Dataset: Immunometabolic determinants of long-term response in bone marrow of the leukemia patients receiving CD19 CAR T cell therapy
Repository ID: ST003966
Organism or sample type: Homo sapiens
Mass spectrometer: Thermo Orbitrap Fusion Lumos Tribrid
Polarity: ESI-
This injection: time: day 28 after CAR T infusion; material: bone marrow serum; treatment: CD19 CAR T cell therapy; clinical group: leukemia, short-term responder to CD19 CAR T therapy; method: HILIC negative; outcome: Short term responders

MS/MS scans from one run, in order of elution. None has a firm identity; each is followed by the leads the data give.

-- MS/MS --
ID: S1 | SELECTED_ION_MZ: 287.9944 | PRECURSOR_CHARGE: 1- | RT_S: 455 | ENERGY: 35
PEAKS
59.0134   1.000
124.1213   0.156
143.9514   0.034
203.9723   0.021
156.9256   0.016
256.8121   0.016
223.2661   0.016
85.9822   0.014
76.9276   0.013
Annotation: Low-mass fragments fit 59.0134 C2H3O2-. Tentative formulas, best first: C8H8N3O5P2- (score 0.34, explains 57%).

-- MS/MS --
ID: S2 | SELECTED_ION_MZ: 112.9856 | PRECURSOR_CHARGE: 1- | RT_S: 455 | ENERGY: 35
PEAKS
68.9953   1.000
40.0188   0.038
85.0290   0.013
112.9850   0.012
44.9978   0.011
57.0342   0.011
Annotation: [M-H]- of C2HF3O2; a weak lead is Trifluoroacetic acid, O=C(O)C(F)(F)F or something close to it. Likely class: Carboxylic acids and derivatives.
Peak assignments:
  m/z 68.9953 CF3- (CO2 lost)
  m/z 112.9850 C2F3O2- (precursor)
Ranked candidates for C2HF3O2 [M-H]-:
  Trifluoroacetic acid, O=C(O)C(F)(F)F (49%)
  none of these (51%)

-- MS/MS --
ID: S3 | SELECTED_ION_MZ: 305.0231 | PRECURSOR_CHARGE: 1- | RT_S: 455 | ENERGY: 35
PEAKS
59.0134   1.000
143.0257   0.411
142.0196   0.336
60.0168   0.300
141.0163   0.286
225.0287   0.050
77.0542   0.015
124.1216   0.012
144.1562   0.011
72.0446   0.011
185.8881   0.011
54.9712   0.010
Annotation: Probably not a sample metabolite as such: salt cluster ion, C8H12O8Na3-.

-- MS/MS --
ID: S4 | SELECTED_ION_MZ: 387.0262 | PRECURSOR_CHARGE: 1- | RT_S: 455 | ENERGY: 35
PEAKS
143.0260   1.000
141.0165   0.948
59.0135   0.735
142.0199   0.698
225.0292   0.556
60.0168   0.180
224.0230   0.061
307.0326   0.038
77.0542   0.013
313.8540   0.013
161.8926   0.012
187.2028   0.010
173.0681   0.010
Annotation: Probably not a sample metabolite as such: salt cluster ion, C10H15O10Na4-.

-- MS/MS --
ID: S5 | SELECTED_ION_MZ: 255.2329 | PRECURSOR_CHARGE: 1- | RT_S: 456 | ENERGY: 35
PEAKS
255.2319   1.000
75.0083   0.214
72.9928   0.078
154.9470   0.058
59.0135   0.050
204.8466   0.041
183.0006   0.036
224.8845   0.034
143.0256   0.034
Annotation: The ion is C16H31O2-.

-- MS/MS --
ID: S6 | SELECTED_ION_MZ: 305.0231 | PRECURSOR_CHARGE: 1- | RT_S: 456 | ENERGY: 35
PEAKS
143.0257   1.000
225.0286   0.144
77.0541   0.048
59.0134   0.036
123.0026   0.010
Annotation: Probably not a sample metabolite as such: salt cluster ion, C8H12O8Na3-. This scan alone may not settle the call.

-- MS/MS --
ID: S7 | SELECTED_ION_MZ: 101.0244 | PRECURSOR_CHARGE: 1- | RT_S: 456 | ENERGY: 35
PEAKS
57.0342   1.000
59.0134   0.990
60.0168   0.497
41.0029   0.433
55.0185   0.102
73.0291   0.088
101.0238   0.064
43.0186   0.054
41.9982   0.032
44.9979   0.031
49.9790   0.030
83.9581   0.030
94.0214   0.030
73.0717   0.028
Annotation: Precursor loses C2H2O to 59.0134, CO2 to 57.0342, CH2O2 to 55.0185, C2H4O2 to 41.0029. Low-mass fragments fit 73.0291 C3H5O2-, 59.0134 C2H3O2-, 57.0342 C3H5O-, 55.0185 C3H3O-, 43.0186 C2H3O-, 41.0029 C2HO-.

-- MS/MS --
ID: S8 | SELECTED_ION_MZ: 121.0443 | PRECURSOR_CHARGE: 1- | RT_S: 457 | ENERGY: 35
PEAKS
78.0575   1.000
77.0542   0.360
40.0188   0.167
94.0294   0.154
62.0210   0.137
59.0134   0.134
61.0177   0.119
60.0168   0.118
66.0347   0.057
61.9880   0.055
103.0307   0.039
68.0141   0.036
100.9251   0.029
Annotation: Precursor loses CO2 to 77.0542.

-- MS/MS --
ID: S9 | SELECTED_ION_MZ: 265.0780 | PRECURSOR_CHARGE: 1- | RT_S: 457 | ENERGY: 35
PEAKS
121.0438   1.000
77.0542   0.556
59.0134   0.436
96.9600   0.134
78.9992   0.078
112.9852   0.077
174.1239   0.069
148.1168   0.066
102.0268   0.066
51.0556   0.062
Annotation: Low-mass fragments fit 59.0134 C2H3O2-.

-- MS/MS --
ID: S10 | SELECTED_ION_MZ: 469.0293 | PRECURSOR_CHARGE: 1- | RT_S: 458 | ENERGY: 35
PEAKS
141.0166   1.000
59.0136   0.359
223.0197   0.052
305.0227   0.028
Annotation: Probably not a sample metabolite as such: salt cluster ion, C12H18O12Na5-.

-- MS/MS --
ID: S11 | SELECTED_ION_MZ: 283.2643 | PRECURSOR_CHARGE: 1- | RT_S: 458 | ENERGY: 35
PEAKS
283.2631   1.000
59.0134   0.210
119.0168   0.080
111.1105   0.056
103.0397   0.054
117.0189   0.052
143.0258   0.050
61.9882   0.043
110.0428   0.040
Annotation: The ion is C18H35O2-.

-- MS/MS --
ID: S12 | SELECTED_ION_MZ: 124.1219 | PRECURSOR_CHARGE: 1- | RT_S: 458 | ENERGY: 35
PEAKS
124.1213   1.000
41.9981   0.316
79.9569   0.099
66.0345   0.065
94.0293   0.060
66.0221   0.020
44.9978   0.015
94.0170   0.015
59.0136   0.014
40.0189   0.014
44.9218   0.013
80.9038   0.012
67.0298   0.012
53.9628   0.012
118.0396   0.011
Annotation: No annotation.

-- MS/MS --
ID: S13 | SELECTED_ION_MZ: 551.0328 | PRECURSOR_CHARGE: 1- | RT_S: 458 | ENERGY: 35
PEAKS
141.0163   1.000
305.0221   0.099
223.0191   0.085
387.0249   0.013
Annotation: Probably not a sample metabolite as such: salt cluster ion, C14H21O14Na6-.

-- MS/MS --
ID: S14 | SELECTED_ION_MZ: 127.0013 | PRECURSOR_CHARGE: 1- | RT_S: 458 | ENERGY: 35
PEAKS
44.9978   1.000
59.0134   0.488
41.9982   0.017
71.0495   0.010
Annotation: Probably not a sample metabolite as such: salt cluster ion, C3H4O4Na-.

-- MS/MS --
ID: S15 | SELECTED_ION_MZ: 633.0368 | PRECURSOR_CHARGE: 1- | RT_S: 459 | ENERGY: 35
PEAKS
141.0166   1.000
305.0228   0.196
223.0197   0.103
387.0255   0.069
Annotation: Probably not a sample metabolite as such: salt cluster ion, C16H24O16Na7-.

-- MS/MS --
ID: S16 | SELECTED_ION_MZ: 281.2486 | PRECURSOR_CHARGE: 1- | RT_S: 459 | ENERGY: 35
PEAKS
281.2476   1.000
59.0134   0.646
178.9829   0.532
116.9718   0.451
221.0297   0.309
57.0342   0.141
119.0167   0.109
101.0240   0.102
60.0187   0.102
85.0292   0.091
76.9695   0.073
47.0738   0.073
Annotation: Probably FA 18:1, C18H34O2, as [M-H]-.

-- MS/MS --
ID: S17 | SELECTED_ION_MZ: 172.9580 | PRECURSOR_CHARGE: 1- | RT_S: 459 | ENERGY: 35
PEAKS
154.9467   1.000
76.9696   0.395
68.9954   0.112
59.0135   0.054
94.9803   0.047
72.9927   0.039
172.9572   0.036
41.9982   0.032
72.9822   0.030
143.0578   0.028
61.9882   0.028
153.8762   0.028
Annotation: Likely inorganic or metal-containing ion.

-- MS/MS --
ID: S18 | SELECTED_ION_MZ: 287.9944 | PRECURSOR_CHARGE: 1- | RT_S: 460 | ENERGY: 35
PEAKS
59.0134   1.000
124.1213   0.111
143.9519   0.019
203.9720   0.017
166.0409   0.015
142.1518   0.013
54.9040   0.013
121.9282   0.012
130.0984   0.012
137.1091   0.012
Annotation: Low-mass fragments fit 59.0134 C2H3O2-. Tentative formulas, best first: C8H8N3O5P2- (score 0.33, explains 56%).

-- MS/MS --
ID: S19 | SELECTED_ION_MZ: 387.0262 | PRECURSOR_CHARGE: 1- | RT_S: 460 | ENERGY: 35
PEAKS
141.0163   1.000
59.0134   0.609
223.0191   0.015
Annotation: Probably not a sample metabolite as such: salt cluster ion, C10H15O10Na4-.

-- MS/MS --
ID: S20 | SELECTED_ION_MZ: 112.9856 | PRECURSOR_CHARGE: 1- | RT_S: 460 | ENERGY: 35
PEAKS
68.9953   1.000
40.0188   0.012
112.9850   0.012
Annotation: [M-H]- of C2HF3O2, probably Trifluoroacetic acid, O=C(O)C(F)(F)F. Likely class: Carboxylic acids and derivatives.
Peak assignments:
  m/z 68.9953 CF3- (CO2 lost)
  m/z 112.9850 C2F3O2- (precursor)
Ranked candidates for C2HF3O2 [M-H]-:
  Trifluoroacetic acid, O=C(O)C(F)(F)F (76%)
  none of these (24%)

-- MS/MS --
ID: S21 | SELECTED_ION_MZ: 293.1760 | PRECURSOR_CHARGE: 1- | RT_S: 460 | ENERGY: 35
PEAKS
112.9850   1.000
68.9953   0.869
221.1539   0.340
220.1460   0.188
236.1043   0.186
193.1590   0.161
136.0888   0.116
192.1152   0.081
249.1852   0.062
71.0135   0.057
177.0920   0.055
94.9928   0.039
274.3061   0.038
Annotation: Likely formula C17H26O4 ([M-H]-, ion C17H25O4-). Much of the strong signal is not assigned to this ion.

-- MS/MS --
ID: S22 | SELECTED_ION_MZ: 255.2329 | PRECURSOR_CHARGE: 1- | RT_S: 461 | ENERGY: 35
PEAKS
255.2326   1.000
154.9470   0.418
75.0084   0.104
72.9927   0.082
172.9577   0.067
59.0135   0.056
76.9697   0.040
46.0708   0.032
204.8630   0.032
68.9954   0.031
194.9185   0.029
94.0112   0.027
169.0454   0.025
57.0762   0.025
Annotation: Likely formula C16H32O2 ([M-H]-, ion C16H31O2-).

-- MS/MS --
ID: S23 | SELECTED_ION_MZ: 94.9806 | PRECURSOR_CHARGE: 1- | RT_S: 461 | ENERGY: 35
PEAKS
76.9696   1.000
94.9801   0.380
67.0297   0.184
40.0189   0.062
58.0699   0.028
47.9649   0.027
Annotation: Likely inorganic or metal-containing ion. This scan alone may not settle the call.

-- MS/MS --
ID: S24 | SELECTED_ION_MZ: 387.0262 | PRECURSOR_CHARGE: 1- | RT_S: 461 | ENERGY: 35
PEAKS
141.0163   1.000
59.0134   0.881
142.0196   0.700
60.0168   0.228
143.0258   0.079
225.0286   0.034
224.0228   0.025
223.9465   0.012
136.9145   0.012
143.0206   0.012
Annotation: Probably not a sample metabolite as such: salt cluster ion, C10H15O10Na4-.

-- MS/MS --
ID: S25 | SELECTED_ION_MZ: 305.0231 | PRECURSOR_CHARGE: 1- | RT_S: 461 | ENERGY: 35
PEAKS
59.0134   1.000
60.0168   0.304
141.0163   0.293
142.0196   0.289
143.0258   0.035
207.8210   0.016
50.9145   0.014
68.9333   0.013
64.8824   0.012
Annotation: Probably not a sample metabolite as such: salt cluster ion, C8H12O8Na3-.
